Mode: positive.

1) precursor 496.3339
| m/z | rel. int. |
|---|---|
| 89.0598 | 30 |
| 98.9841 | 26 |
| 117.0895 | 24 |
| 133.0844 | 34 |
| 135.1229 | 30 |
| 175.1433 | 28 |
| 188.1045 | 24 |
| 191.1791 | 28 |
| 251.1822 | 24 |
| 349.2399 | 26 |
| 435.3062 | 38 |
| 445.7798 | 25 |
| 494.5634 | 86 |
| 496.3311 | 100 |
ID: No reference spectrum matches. No formula scored well. Small ions: 89.0598 C4H9O2+. Retention time: 7.7 min.

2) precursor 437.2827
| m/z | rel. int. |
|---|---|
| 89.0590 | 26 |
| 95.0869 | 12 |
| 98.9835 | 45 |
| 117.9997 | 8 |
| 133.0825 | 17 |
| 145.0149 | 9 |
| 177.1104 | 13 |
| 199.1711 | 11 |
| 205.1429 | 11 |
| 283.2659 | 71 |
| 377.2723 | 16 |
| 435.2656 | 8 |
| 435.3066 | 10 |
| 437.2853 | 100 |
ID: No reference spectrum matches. No formula scored well. Small ions: 89.0590 C4H9O2+. Retention time: 7.4 min.

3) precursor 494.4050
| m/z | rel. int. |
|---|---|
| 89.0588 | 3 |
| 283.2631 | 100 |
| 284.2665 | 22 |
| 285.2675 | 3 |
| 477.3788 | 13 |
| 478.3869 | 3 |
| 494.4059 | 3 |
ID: Composition C26H56NO7+; not identified further. Some main peaks are unassigned, so the spectrum may be mixed. Retention time: 7.6 min.

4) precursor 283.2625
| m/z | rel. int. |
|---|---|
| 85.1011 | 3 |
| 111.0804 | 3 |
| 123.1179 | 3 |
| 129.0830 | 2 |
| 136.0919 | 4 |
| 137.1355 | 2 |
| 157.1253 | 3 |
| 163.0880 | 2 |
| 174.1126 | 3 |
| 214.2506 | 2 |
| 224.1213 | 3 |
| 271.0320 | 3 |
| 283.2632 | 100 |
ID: Composition C18H35O2+; not identified further. This scan alone may not settle the call. Retention time: 7.5 min.

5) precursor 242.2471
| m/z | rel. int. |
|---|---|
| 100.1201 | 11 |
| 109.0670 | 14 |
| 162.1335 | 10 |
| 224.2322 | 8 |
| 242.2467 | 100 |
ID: Ion formula probably C15H32NO+. This scan alone may not settle the call. Retention time: 7.6 min.

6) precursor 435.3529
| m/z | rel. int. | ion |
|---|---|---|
| 82.0739 | 5 |  |
| 87.0447 | 7 | C4H7O2+ |
| 97.0979 | 4 |  |
| 98.8914 | 5 |  |
| 98.9833 | 100 |  |
| 125.1316 | 6 | C9H17+ |
| 166.0827 | 5 | C7H13NNaO2+ |
| 192.1788 | 5 |  |
| 227.1891 | 5 |  |
| 267.1727 | 6 |  |
| 268.1824 | 5 |  |
| 283.2639 | 11 | C18H35O2+ (C6H13N2NaO lost) |
| 309.2721 | 5 |  |
| 433.2912 | 6 |  |
ID: [M+Na]+ of C24H48N2O3; a weak lead is 2-amino-6-(octadecanoylamino)hexanoic acid, CCCCCCCCCCCCCCCCCC(=O)NCCCCC(N)C(=O)O or something close to it. This scan alone may not settle the call. Confidence 0.62. Retention time: 7.8 min.
Ranked candidates for C24H48N2O3 [M+Na]+: 2-amino-6-(octadecanoylamino)hexanoic acid, CCCCCCCCCCCCCCCCCC(=O)NCCCCC(N)C(=O)O (0.62); none of these (0.38)

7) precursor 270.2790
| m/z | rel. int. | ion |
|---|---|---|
| 83.0848 | 1 | C6H11+ (C11H25NO lost) |
| 85.1013 | 3 | C6H13+ (C11H23NO lost) |
| 151.1130 | 1 |  |
| 210.1978 | 2 |  |
| 226.1024 | 1 |  |
| 230.1414 | 1 |  |
| 270.2784 | 100 | C17H36NO+ (precursor) |
ID: Ion formula probably C17H36NO+. Confidence 0.88. Retention time: 7.7 min.

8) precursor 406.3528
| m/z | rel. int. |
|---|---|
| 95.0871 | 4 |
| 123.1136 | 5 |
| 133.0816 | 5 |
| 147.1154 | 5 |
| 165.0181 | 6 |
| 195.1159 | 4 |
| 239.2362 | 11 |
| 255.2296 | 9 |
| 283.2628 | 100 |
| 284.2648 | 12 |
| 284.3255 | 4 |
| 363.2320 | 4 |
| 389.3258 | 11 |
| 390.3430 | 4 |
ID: Ion formula probably C22H48NO5+. This ion alone may not settle the call. Some main peaks are unassigned, so the spectrum may be mixed. Retention time: 7.6 min.

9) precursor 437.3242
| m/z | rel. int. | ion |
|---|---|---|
| 83.0095 | 1 | C2H4NaO2+ |
| 98.9843 | 14 |  |
| 123.1203 | 2 |  |
| 140.0686 | 1 |  |
| 151.0922 | 1 |  |
| 177.1228 | 1 |  |
| 223.1217 | 2 |  |
| 268.1758 | 1 |  |
| 318.1908 | 1 |  |
| 371.9290 | 1 |  |
| 376.8229 | 1 |  |
| 399.2379 | 1 |  |
| 435.3245 | 2 |  |
| 437.3242 | 100 | C24H46NaO5+ (precursor) |
ID: Ion formula probably C24H46NaO5+. This ion alone may not settle the call. Confidence 0.67. Retention time: 7.7 min.

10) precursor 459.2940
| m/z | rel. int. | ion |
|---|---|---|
| 85.1014 | 2 | C6H13+ |
| 89.0583 | 2 |  |
| 95.0841 | 2 |  |
| 107.0667 | 3 |  |
| 177.1094 | 4 |  |
| 199.1712 | 3 |  |
| 200.1779 | 2 |  |
| 283.2628 | 30 | C18H35O2+ (C6H8O6 lost) |
| 284.2652 | 8 |  |
| 340.2164 | 2 |  |
| 406.2480 | 2 |  |
| 457.2681 | 3 |  |
| 457.3191 | 2 |  |
| 459.2927 | 100 | C24H43O8+ (precursor) |
ID: Ion formula probably C24H43O8+. This scan alone may not settle the call. Confidence 0.79. Retention time: 7.4 min.

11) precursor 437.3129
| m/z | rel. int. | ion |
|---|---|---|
| 85.1010 | 20 | C6H13+ |
| 87.0425 | 8 |  |
| 89.0588 | 31 | C4H9O2+ |
| 98.9840 | 19 |  |
| 131.0687 | 9 |  |
| 133.0850 | 50 | C6H13O3+ |
| 177.1099 | 24 |  |
| 240.1114 | 9 |  |
| 283.2628 | 100 | C18H35O2+ (C4H10O6 lost) |
| 284.2661 | 18 |  |
| 349.2258 | 8 |  |
| 377.2616 | 15 |  |
| 378.2719 | 8 |  |
| 435.3087 | 8 |  |
ID: Ion formula probably C22H45O8+. This scan alone may not settle the call. Confidence 0.74. Retention time: 7.4 min.

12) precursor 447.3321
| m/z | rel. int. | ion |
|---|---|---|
| 95.0837 | 11 |  |
| 98.9844 | 10 |  |
| 109.1005 | 5 | C8H13+ |
| 165.0906 | 6 | C10H13O2+ |
| 165.1633 | 6 | C12H21+ |
| 167.0681 | 5 |  |
| 177.0899 | 5 | C11H13O2+ |
| 183.1759 | 18 |  |
| 277.0088 | 10 |  |
| 278.1921 | 5 |  |
| 283.2635 | 100 | C18H35O2+ (C6H12O5 lost) |
| 284.2632 | 20 |  |
| 430.3445 | 5 |  |
| 444.3698 | 5 |  |
ID: Ion formula probably C24H47O7+. Confidence 0.60. Retention time: 7.5 min.
Ranked candidates for C24H46O7 [M+H]+: CCCCCCCCCCCCCCCC(=O)OCCOCC(O)C1OCC(O)C1O (0.12); CCCCCCC(O)CCCCCCCCCCC(=O)OC(CO)C1OCC(O)C1O (0.05); 2-[2-[2-(2-hexadecanoyloxyethoxy)ethoxy]ethoxy]acetic acid, CCCCCCCCCCCCCCCC(=O)OCCOCCOCCOCC(=O)O (0.04); bhos#32, CC1OC(OCCCCCCCCCCCCCCCC(O)CC(=O)O)C(O)CC1O (0.04); none of these (0.75)

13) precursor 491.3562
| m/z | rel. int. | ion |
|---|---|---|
| 102.0664 | 4 |  |
| 135.1133 | 3 |  |
| 177.0717 | 3 |  |
| 247.2294 | 3 |  |
| 255.2390 | 4 |  |
| 283.2207 | 4 |  |
| 283.2634 | 100 | C18H35O2+ |
| 284.2688 | 32 |  |
| 285.2559 | 3 |  |
| 309.2809 | 4 |  |
| 390.4263 | 4 |  |
| 418.2464 | 3 |  |
| 441.2858 | 3 |  |
| 488.3651 | 4 |  |
ID: [M+H]+ of C26H50O8; a weak lead is CCCCCCCCCCCCCCCC(=O)OCCOCCOCCOCCOCC(=O)O or something close to it. This scan alone may not settle the call. Confidence 0.67. Retention time: 7.5 min.
Ranked candidates for C26H50O8 [M+H]+: CCCCCCCCCCCCCCCC(=O)OCCOCCOCCOCCOCC(=O)O (0.67); none of these (0.33)

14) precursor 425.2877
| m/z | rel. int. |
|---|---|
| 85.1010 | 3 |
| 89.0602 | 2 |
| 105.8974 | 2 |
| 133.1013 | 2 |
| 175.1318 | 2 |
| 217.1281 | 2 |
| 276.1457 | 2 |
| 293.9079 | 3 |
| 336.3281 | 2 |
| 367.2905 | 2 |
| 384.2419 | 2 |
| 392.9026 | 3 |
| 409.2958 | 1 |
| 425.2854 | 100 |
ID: Ion formula probably C22H42NaO6+. This scan alone may not settle the call. Retention time: 7.5 min.

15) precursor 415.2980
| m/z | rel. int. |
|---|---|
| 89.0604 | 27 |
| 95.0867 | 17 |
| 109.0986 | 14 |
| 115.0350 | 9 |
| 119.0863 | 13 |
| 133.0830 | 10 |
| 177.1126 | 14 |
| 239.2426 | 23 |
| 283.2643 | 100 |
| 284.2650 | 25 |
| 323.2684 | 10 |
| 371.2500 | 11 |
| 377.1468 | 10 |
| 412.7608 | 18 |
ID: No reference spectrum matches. No formula scored well. Small ions: 119.0863 C9H11+, 89.0604 C4H9O2+. Retention time: 7.4 min.

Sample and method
Source: Homo sapiens
Instrument: maXis impact HD
Material: stool (fecal swab)
Extract: 90% ethanol-water
Method: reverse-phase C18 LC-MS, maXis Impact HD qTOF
Project: American Gut Phase 1 - Metabolomics
Keywords: human, stool, fecal, metabolome
